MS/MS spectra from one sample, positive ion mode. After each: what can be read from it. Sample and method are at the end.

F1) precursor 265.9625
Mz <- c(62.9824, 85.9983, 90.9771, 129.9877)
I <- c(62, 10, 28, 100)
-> Reads as inorganic or metal-containing ion. Confidence 0.80. RT 830 s.

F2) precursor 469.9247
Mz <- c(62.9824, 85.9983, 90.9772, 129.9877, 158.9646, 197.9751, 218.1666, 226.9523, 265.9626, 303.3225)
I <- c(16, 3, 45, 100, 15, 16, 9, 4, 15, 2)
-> Reads as inorganic or metal-containing ion. Confidence 0.80. RT 832 s.

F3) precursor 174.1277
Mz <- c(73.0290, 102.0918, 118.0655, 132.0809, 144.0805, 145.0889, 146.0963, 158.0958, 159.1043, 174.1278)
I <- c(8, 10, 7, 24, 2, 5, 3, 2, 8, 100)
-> Likely 2,2,4-Trimethyl-1,2-dihydroquinoline, CC1=CC(C)(C)Nc2ccccc21 or a close isomer (C12H15N, [M+H]+). Class: Quinolines and derivatives. Confidence 0.71. RT 834 s.
Peak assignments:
118.0655 C8H8N+ loss of C4H8
132.0809 C9H10N+ loss of C3H6
144.0805 C10H10N+ loss of C2H6
145.0889 C10H11N+•
146.0963 C10H12N+ loss of C2H4
159.1043 C11H13N+•
174.1278 C12H16N+ (precursor)
Ranked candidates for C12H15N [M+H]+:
0.38 2,2,4-Trimethyl-1,2-dihydroquinoline, CC1=CC(C)(C)Nc2ccccc21
0.62 not listed

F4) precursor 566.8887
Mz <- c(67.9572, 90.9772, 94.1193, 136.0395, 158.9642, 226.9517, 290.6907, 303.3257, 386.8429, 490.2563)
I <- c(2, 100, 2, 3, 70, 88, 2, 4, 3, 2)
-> Reads as inorganic or metal-containing ion. Confidence 0.80. RT 835 s.

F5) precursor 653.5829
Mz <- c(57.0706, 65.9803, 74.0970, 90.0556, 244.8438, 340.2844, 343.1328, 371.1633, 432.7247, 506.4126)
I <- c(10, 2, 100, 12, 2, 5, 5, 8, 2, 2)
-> Ranked ion formulas (unconfirmed): C39H77N2O5+ (50% of fragment height). The first would be C39H76N2O5 as [M+H]+. Assuming C39H77N2O5+: peaks explained: 90.0556 C3H8NO2+, 74.0970 C4H12N+, 57.0706 C4H9+. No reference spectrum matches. RT 835 s.

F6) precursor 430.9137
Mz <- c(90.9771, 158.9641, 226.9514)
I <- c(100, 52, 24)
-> Likely salt cluster ion: C6H6O12Na7+. Confidence 0.84. RT 837 s.

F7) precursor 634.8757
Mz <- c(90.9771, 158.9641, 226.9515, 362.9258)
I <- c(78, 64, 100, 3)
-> Reads as inorganic or metal-containing ion. Confidence 0.80. RT 837 s.

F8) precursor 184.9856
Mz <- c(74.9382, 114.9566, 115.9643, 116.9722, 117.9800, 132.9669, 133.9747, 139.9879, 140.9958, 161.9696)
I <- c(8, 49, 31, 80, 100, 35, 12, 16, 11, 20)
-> Reads as inorganic or metal-containing ion. Confidence 0.80. RT 838 s.

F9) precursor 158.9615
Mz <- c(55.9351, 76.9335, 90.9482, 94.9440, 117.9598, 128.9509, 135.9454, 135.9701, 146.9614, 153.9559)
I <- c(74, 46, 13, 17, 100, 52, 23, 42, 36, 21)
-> Reads as inorganic or metal-containing ion. Confidence 0.80. RT 838 s.

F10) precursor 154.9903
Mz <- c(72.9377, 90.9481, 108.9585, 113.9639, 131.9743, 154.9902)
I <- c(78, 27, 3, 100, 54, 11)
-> Reads as inorganic or metal-containing ion. Confidence 0.80. RT 839 s.

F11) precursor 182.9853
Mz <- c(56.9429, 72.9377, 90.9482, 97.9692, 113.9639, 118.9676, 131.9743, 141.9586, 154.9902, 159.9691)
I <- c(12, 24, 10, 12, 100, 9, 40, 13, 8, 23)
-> Reads as inorganic or metal-containing ion. Confidence 0.80. RT 839 s.

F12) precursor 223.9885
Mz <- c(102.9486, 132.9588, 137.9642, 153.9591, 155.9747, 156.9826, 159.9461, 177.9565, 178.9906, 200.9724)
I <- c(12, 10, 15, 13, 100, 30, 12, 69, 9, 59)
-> Reads as inorganic or metal-containing ion. Confidence 0.80. RT 840 s.

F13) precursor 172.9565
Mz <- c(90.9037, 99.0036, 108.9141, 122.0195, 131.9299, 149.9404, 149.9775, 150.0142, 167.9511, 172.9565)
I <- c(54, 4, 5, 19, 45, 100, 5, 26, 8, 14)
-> Reads as inorganic or metal-containing ion. Confidence 0.80. RT 840 s.

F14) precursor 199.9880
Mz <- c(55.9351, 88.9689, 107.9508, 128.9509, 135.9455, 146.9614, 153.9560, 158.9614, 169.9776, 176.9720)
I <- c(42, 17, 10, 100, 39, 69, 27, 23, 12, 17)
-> Reads as inorganic or metal-containing ion. Confidence 0.80. RT 840 s.

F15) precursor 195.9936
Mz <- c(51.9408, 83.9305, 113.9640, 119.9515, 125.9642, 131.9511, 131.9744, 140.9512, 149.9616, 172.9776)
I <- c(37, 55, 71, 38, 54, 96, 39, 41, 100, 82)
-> Reads as inorganic or metal-containing ion. Confidence 0.80. RT 840 s.

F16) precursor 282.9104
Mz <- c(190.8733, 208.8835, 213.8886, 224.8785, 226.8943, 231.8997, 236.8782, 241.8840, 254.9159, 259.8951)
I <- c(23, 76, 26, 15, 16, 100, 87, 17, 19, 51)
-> Reads as inorganic or metal-containing ion. Confidence 0.80. RT 840 s.

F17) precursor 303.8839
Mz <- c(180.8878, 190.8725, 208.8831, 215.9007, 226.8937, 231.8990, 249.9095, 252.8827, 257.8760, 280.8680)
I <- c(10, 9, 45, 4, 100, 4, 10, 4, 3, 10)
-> Reads as inorganic or metal-containing ion. Confidence 0.80. RT 840 s.

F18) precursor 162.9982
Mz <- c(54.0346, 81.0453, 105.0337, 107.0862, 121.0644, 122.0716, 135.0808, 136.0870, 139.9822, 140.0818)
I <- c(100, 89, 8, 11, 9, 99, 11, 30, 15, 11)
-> Reads as inorganic or metal-containing ion. A better scan would help confirm this. Confidence 0.78. RT 841 s.

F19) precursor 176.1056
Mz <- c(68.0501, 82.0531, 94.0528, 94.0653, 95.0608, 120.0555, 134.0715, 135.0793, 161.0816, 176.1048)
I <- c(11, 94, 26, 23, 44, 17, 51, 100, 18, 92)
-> Small ions: 161.0816 C7H13O4+, 134.0715 C7H8N3+, 120.0555 C6H6N3+, 94.0653 C6H8N+, 68.0501 C4H6N+. Formula: undetermined. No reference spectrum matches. RT 843 s.

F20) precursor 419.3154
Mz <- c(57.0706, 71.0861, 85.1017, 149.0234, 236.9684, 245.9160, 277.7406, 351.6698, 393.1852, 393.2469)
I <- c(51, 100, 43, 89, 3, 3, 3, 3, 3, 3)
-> Ion C26H43O4+, likely [M+H]+ of C26H42O4; structure open. Class: Benzene and substituted derivatives. Confidence 0.98. RT 844 s.
Peak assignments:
57.0706 C4H9+
71.0861 C5H11+
85.1017 C6H13+
149.0234 C8H5O3+
Ranked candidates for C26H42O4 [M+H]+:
0.30 Diisononyl phthalate, CC(C)CCCCCCOC(=O)c1ccccc1C(=O)OCCCCCCC(C)C
0.05 Bis(3,5,5-trimethylhexyl) phthalate, CC(CCOC(=O)c1ccccc1C(=O)OCCC(C)CC(C)(C)C)CC(C)(C)C
0.03 bis(2,4-dimethylheptyl) benzene-1,2-dicarboxylate, CCCC(C)CC(C)COC(=O)c1ccccc1C(=O)OCC(C)CC(C)CCC
0.62 not listed

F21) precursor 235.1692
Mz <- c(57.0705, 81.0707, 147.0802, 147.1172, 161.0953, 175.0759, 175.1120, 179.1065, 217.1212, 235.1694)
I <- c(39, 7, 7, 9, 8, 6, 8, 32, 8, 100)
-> Tentatively 3,5-Ditert-butyl-4-hydroxybenzaldehyde, CC(C)(C)c1cc(C=O)cc(C(C)(C)C)c1O or a related isomer (C15H22O2, [M+H]+). Confidence 0.61. RT 844 s.
Peak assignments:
57.0705 C4H9+
81.0707 C6H9+
147.0802 C10H11O+ loss of C5H12O
147.1172 C11H15+ loss of C4H8O2
175.1120 C12H15O+ loss of C3H8O
179.1065 C11H15O2+ loss of C4H8
235.1694 C15H23O2+ (precursor)
Ranked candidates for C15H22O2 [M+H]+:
0.44 3,5-Ditert-butyl-4-hydroxybenzaldehyde, CC(C)(C)c1cc(C=O)cc(C(C)(C)C)c1O
0.09 3,5-Di-tert-butylsalicylaldehyde, CC(C)(C)c1cc(C=O)c(O)c(C(C)(C)C)c1
0.04 butyl 2,3,5,6-tetramethylbenzoate, CCCCOC(=O)c1c(C)c(C)cc(C)c1C
0.43 not listed

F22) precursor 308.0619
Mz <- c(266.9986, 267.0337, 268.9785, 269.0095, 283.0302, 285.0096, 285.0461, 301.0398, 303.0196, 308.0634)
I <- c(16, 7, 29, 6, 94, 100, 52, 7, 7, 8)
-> Reads as metal adduct ion. Confidence 0.62. RT 847 s.

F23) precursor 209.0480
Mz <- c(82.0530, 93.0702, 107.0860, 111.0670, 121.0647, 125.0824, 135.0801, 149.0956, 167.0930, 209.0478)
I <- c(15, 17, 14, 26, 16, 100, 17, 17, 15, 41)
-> Small ions: 121.0647 C8H9O+, 111.0670 C4H7N4+, 93.0702 C7H9+. Formula: undetermined. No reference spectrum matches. RT 853 s.

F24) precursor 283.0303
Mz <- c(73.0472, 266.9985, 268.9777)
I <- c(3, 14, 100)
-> Reads as inorganic or metal-containing ion. Confidence 0.80. RT 859 s.

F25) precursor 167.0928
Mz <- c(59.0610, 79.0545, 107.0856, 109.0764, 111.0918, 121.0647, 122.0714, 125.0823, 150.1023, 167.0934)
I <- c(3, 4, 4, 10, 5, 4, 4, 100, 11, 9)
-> Ion C7H11N4O+, likely [M+H]+ of C7H10N4O; structure open. Class: Organonitrogen compounds. Confidence 0.90. RT 866 s.
Peak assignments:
109.0764 C6H9N2+ loss of CH2N2O
111.0918 C6H11N2+ loss of CN2O
122.0714 C6H8N3+ loss of CH3NO
125.0823 C5H9N4+ loss of C2H2O
167.0934 C7H11N4O+ (precursor)
Ranked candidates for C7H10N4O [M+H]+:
0.06 CC(=O)Nc1nc(C)nc(C)n1 (in silico)
0.05 CC(=O)Nc1nnc(C)c(C)n1 (in silico)
0.04 N-[6-(methylamino)pyrimidin-4-yl]acetamide, CNc1cc(NC(C)=O)ncn1
0.85 not listed

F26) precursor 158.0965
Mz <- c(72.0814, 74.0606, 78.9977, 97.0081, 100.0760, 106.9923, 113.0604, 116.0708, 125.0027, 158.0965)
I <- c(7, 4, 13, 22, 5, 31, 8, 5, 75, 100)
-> Formula: undetermined. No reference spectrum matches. RT 869 s.

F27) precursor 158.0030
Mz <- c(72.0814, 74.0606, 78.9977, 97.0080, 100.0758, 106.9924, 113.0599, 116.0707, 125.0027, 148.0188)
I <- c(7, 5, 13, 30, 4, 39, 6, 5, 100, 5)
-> Formula: undetermined. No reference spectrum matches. RT 872 s.

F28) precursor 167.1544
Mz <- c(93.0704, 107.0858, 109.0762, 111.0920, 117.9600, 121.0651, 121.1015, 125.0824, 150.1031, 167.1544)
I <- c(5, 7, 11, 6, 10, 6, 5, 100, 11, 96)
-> Best ion formula, uncertain: C10H19N2+. The call may need more than this one scan. Much of the strong signal is not assigned to this ion. RT 873 s.

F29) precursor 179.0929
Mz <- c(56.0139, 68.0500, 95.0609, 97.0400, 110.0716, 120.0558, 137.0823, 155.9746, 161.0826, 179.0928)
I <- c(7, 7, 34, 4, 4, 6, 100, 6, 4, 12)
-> Ion C8H11N4O+, likely [M+H]+ of C8H10N4O; structure open. Confidence 0.89. RT 875 s.
Peak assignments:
56.0139 C2H2NO+
68.0500 C4H6N+
95.0609 C5H7N2+ loss of C3H4N2O
120.0558 C6H6N3+ loss of C2H5NO
137.0823 C6H9N4+ loss of C2H2O
161.0826 C8H9N4+ loss of H2O
179.0928 C8H11N4O+ (precursor)

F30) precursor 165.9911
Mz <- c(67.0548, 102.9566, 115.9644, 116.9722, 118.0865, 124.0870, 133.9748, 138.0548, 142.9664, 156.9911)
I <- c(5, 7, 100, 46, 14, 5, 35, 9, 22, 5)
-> Reads as inorganic or metal-containing ion. Confidence 0.80. RT 876 s.

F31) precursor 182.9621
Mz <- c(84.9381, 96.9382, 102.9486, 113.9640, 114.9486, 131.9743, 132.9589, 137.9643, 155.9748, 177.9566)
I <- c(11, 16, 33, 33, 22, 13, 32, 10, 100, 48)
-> Reads as inorganic or metal-containing ion. Confidence 0.80. RT 878 s.

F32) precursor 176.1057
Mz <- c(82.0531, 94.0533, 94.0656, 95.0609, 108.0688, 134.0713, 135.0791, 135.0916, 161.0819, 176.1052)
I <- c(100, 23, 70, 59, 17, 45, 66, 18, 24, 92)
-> Small ions: 135.0916 C8H11N2+, 134.0713 C7H8N3+, 94.0656 C6H8N+. Formula: undetermined. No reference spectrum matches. RT 879 s.

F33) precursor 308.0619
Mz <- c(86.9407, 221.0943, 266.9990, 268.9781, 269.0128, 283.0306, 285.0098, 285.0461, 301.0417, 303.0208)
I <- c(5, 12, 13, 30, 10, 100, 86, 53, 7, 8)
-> Reads as metal adduct ion. Confidence 0.62. RT 880 s.

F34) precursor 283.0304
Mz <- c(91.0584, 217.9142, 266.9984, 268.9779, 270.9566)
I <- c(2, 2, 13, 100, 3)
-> Reads as inorganic or metal-containing ion. Confidence 0.80. RT 881 s.

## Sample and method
Source given for the study: environmental samples
Mass spectrometer: Q Exactive HF
Preparation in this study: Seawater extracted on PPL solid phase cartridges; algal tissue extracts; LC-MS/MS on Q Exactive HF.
Extract: PPL solid phase extraction
Water position: Mid_water
Setting: kelp forest site 1
Material: seawater dissolved organic matter
Project: Non-targeted Metabolomics from Kelp Forest Dissolved Organic Matter
Keywords: Dissolved Organic Matter, DOM, Metabolomics, Kelp, Algae
Repository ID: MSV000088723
